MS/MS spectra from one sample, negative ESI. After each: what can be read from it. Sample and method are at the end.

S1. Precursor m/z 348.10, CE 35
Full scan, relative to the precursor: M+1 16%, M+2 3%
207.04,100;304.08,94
Tentatively Ampicillin, CC1(C)SC2C(NC(=O)C(N)c3ccccc3)C(=O)N2C1C(=O)O or a related isomer (C16H19N3O4S, [M-H]-). This scan alone may not settle the call. RT 51.1 min.
Ranked candidates for C16H19N3O4S [M-H]-: Ampicillin, CC1(C)SC2C(NC(=O)C(N)c3ccccc3)C(=O)N2C1C(=O)O, p=56% | CC1(C)SC2CN(NC(=O)Cc3ccccc3)C(=O)N2C1C(=O)O, p=6% | Penicillin T, CC1(C)SC2C(NC(=O)Cc3ccc(N)cc3)C(=O)N2C1C(=O)O, p=6% | cephradine, CC1=C(C(=O)O)N2C(=O)C(NC(=O)C(N)C3=CCC=CC3)C2SC1, p=4% | none of these, p=28%

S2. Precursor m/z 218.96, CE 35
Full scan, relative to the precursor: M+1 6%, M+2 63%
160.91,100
Tentative composition C8H5Cl2O3-. This scan alone may not settle the call. RT 51.2 min.

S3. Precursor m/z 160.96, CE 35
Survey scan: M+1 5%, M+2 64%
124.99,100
Tentative composition C6H3Cl2O-. May be an in-source fragment. RT 51.2 min.

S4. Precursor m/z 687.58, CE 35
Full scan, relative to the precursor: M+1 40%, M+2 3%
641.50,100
Reads as inorganic or metal-containing ion. This scan alone may not settle the call. RT 51.2 min.

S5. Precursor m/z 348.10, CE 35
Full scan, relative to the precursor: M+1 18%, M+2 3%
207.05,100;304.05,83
Likely Ampicillin, CC1(C)SC2C(NC(=O)C(N)c3ccccc3)C(=O)N2C1C(=O)O or a close isomer (C16H19N3O4S, [M-H]-). This scan alone may not settle the call. RT 51.2 min.
Ranked candidates for C16H19N3O4S [M-H]-: Ampicillin, CC1(C)SC2C(NC(=O)C(N)c3ccccc3)C(=O)N2C1C(=O)O, p=16% | none of these, p=84%

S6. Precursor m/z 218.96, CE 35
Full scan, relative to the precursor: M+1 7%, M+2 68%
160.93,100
Tentative composition C8H5Cl2O3-. RT 51.2 min.

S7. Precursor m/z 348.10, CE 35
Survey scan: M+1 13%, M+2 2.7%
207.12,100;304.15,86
Likely Ampicillin, CC1(C)SC2C(NC(=O)C(N)c3ccccc3)C(=O)N2C1C(=O)O or a close isomer (C16H19N3O4S, [M-H]-). This scan alone may not settle the call. RT 51.2 min.
Ranked candidates for C16H19N3O4S [M-H]-: Ampicillin, CC1(C)SC2C(NC(=O)C(N)c3ccccc3)C(=O)N2C1C(=O)O, p=16% | none of these, p=84%

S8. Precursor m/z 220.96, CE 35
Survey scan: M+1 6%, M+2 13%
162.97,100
The ion is C8H5Cl2O3-. What was isolated is the M+2 isotope of that ion. RT 51.2 min.

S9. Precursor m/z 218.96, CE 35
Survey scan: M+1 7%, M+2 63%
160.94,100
The ion is C8H5Cl2O3-. This scan alone may not settle the call. RT 51.2 min.

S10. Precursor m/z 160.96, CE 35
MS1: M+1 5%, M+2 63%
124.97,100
The ion is C6H3Cl2O-. May be an in-source fragment. RT 51.2 min.

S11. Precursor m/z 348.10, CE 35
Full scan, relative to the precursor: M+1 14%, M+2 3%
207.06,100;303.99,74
Likely Ampicillin, CC1(C)SC2C(NC(=O)C(N)c3ccccc3)C(=O)N2C1C(=O)O or a close isomer (C16H19N3O4S, [M-H]-). RT 51.2 min.
Ranked candidates for C16H19N3O4S [M-H]-: Ampicillin, CC1(C)SC2C(NC(=O)C(N)c3ccccc3)C(=O)N2C1C(=O)O, p=11% | none of these, p=89%

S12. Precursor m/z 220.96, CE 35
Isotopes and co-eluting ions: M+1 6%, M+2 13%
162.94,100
Tentative composition C8H5Cl2O3-. What was isolated is the M+2 isotope of that ion. RT 51.2 min.

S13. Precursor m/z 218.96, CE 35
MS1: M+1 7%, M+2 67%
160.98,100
Tentative composition C8H5Cl2O3-. RT 51.3 min.

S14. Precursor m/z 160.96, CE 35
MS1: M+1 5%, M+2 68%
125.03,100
The ion is C6H3Cl2O-. May be an in-source fragment. RT 51.3 min.

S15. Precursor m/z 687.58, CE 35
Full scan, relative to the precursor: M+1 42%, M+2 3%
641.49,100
Reads as inorganic or metal-containing ion. This scan alone may not settle the call. RT 51.3 min.

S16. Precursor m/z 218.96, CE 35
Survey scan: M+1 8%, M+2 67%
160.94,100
The ion is C8H5Cl2O3-. This scan alone may not settle the call. RT 51.3 min.

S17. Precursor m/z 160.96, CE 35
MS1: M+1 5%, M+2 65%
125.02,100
Tentative composition C6H3Cl2O-. May be an in-source fragment. RT 51.3 min.

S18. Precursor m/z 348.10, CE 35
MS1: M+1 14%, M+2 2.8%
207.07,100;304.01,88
Likely Ampicillin, CC1(C)SC2C(NC(=O)C(N)c3ccccc3)C(=O)N2C1C(=O)O or a close isomer (C16H19N3O4S, [M-H]-). This scan alone may not settle the call. RT 51.3 min.
Ranked candidates for C16H19N3O4S [M-H]-: Ampicillin, CC1(C)SC2C(NC(=O)C(N)c3ccccc3)C(=O)N2C1C(=O)O, p=16% | none of these, p=84%

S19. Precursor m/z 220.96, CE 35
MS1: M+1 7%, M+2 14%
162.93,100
The ion is C8H5Cl2O3-. What was isolated is the M+2 isotope of that ion. RT 51.3 min.

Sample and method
Listed for the study as a whole: Jatropha curcas, blank sample
Instrument: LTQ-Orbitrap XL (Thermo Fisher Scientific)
This injection: isolate: KDRI2022_SE15_JC0001; tissue: fruit; organism: Jatropha curcas
Project: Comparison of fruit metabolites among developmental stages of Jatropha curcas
